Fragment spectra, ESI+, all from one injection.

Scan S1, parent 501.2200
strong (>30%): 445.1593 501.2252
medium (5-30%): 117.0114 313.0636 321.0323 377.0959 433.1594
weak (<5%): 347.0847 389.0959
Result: Neutral losses: C4H8 to 445.1593. Ranked ion formulas (unconfirmed): C24H39O7P2+ (100% of fragment height). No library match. RT 15.7 min.

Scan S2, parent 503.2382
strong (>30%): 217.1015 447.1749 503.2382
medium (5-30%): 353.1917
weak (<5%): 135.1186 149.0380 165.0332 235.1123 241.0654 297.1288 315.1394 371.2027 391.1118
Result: Neutral losses: C4H8 to 447.1749. Ranked ion formulas (unconfirmed): C31H36O4P+ (98% of fragment height); C24H41O7P2+ (100% of fragment height). Top candidate: [M+H]+ of C31H35O4P. If C31H36O4P+: fragments: 447.1749 C27H28O4P+, 217.1015 C10H18O3P+, 165.0332 C5H10O4P+. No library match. RT 12.7 min.

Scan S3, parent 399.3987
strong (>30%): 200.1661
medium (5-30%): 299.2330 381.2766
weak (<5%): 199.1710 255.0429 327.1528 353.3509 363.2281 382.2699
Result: Ranked ion formulas (unconfirmed): C24H51N2O2+ (33% of fragment height). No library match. RT 11.3 min.

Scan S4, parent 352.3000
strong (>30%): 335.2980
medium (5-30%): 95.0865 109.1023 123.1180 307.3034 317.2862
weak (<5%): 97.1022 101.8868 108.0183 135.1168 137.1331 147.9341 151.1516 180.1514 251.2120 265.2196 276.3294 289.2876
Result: By mass alone: 123.1180 C9H15+, 109.1023 C8H13+, 95.0865 C7H11+. Ranked ion formulas (unconfirmed): C20H38N3O2+ (74% of fragment height). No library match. RT 11.7 min.

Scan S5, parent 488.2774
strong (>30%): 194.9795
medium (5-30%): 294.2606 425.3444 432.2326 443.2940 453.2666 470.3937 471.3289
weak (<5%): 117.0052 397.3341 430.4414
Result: Ranked ion formulas (unconfirmed): C22H44NNaO7P+ (46% of fragment height). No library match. RT 12.6 min.

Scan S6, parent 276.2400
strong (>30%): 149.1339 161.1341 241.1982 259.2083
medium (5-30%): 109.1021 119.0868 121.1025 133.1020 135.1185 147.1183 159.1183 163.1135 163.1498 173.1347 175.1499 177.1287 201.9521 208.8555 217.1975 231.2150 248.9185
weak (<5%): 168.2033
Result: By mass alone: 109.1021 C8H13+. Formula: undetermined. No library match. RT 12.5 min.

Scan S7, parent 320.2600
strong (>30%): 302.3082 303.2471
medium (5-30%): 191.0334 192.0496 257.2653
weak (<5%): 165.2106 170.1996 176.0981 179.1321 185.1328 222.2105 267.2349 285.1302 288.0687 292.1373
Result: Ion formula probably C20H34NO2+. RT 11.3 min.

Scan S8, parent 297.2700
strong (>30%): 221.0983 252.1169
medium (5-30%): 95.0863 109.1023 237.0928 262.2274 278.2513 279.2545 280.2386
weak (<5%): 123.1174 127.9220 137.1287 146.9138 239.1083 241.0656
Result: By mass alone: 95.0863 C7H11+. Formula: undetermined. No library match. RT 10.8 min.

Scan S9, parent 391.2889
strong (>30%): 149.0250 [C8H5O3+]
medium (5-30%): 95.0871 [C7H11+] 109.1019 [C8H13+] 119.0866 [C9H11+] 121.1027 [C9H13+] 123.1187 [C9H15+] 135.1187 [C10H15+] 161.1331 [C12H17+] 187.1503 [C14H19+] 279.0438 297.1286 301.2196 [C20H29O2+ (C4H10O2 lost)] 319.2303 [C20H31O3+ (C4H8O lost)] 335.1073 373.3257 374.3112
weak (<5%): 163.1503 [C12H19+] 165.1298 [C11H17O+] 175.1514 189.1652 [C14H21+] 221.0958 273.1862
Result: Ion formula probably C24H39O4+. Likely class: Benzene and substituted derivatives. RT 16.2 min.

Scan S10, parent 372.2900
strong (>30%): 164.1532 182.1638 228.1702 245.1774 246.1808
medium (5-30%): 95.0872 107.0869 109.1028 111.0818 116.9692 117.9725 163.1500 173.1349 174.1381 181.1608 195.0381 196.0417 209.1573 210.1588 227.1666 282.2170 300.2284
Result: By mass alone: 173.1349 C13H17+, 163.1500 C12H19+, 109.1028 C8H13+, 107.0869 C8H11+, 95.0872 C7H11+. Formula: undetermined. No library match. RT 11.2 min.

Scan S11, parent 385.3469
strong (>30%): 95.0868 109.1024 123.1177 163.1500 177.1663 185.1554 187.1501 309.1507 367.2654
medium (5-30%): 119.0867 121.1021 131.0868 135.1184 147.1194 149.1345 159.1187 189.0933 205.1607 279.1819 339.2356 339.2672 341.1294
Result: By mass alone: 163.1500 C12H19+, 159.1187 C12H15+, 149.1345 C11H17+, 147.1194 C11H15+, 135.1184 C10H15+, 131.0868 C10H11+, 123.1177 C9H15+, 121.1021 C9H13+, 119.0867 C9H11+, 109.1024 C8H13+, 95.0868 C7H11+. Formula: undetermined. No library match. RT 13.4 min.

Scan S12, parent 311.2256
strong (>30%): 140.1449 193.1606 [C13H21O+ (C5H10O3 lost)] 247.2083 [C17H27O+ (CH2O2 + H2O lost)] 275.2036 [C18H27O2+ (2 H2O lost)] 293.2143 [C18H29O3+ (H2O lost)]
medium (5-30%): 91.0553 [C7H7+] 95.0866 [C7H11+] 117.0711 [C9H9+ (C9H22O4 lost)] 119.0869 [C9H11+ (C9H20O4 lost)] 123.1182 [C9H15+ (C9H16O4 lost)] 131.0869 [C10H11+ (C8H20O4 lost)] 133.1027 [C10H13+ (C8H18O4 lost)] 135.0818 [C9H11O+ (C9H20O3 lost)] 137.1338 [C10H17+ (C8H14O4 lost)] 141.1288 [C9H17O+ (C9H14O3 lost)] 161.1342 [C12H17+ (C6H14O4 lost)] 179.1450 [C12H19O+ (C6H12O3 lost)] 197.1556 [C12H21O2+ (C6H10O2 lost)] 229.1975 [C17H25+ (CH6O4 lost)] 265.2189 [C17H29O2+ (CH2O2 lost)] 311.2249 [C18H31O4+ precursor]
weak (<5%): 135.1182 [C10H15+ (C8H16O4 lost)]
Result: C18H31O4+; most likely C18H30O4 as [M+H]+. No structure assigned. RT 10.9 min.

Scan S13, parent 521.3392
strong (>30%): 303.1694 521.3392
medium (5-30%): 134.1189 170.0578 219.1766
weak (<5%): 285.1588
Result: By mass alone: 134.1189 C6H16NO2+. Ranked ion formulas (unconfirmed): C27H45N4O6+ (96% of fragment height). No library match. RT 13.0 min.

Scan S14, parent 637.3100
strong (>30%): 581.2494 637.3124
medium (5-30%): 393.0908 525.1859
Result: Neutral losses: C4H8 to 581.2494. Ranked ion formulas (unconfirmed): C29H49O15+ (100% of fragment height). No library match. RT 12.5 min.

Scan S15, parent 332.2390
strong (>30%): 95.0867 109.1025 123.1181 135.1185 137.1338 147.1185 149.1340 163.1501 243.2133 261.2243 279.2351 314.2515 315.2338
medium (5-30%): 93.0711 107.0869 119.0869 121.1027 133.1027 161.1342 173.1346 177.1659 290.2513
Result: By mass alone: 173.1346 C13H17+, 163.1501 C12H19+, 161.1342 C12H17+, 149.1340 C11H17+, 147.1185 C11H15+, 137.1338 C10H17+, 135.1185 C10H15+, 133.1027 C10H13+, 123.1181 C9H15+, 121.1027 C9H13+, 119.0869 C9H11+, 109.1025 C8H13+, 107.0869 C8H11+, 95.0867 C7H11+, 93.0711 C7H9+. Formula: undetermined. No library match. RT 13.0 min.

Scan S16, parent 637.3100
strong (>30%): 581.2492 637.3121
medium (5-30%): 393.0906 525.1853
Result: Neutral losses: C4H8 to 581.2492. Ranked ion formulas (unconfirmed): C29H49O15+ (100% of fragment height). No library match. RT 14.8 min.

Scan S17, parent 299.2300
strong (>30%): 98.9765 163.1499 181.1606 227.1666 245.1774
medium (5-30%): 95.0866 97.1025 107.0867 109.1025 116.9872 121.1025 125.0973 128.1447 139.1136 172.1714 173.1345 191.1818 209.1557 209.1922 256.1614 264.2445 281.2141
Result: By mass alone: 128.1447 C8H18N+, 97.1025 C7H13+, 95.0866 C7H11+. Formula: undetermined. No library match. RT 11.7 min.

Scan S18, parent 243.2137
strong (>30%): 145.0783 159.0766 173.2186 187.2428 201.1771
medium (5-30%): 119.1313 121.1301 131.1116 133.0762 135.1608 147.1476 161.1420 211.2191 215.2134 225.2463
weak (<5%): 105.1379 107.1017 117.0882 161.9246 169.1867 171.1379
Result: Formula: undetermined. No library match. RT 14.6 min.

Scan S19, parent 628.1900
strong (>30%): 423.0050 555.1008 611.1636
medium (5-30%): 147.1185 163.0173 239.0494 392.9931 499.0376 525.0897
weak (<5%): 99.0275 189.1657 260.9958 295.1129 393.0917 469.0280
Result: Neutral losses: NH3 to 611.1636. By mass alone: 147.1185 C11H15+. Ranked ion formulas (unconfirmed): C20H39NO19P+ (97% of fragment height). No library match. RT 14.2 min.

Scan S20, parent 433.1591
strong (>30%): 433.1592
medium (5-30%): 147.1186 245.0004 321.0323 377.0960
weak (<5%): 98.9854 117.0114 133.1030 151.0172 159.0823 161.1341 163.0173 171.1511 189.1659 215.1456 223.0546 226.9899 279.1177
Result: Neutral losses: C4H8 to 377.0960. By mass alone: 161.1341 C12H17+, 147.1186 C11H15+. Formula: undetermined. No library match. RT 15.9 min.

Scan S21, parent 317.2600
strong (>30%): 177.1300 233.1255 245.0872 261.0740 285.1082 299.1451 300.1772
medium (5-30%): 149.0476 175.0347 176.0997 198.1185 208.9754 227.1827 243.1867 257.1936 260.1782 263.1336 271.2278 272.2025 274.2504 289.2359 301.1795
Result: Neutral losses: C2H7N to 272.2025. Formula: undetermined. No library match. RT 12.8 min.

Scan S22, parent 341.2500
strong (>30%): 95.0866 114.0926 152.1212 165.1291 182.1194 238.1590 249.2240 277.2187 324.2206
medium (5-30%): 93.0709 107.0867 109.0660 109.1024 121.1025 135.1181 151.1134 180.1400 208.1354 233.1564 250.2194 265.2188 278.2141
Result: By mass alone: 135.1181 C10H15+, 121.1025 C9H13+, 109.1024 C8H13+, 107.0867 C8H11+, 95.0866 C7H11+, 93.0709 C7H9+. Formula: undetermined. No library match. RT 11.8 min.

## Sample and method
Organism: Mus musculus
Instrument: LTQ Orbitrap Velos
Preparation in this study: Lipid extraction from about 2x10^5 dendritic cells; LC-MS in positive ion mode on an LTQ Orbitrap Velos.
This injection: treatment: mock inoculum; material: dendritic cells; time: 4 h; method: lipidomics, positive mode, LTQ Orbitrap Velos
Dataset: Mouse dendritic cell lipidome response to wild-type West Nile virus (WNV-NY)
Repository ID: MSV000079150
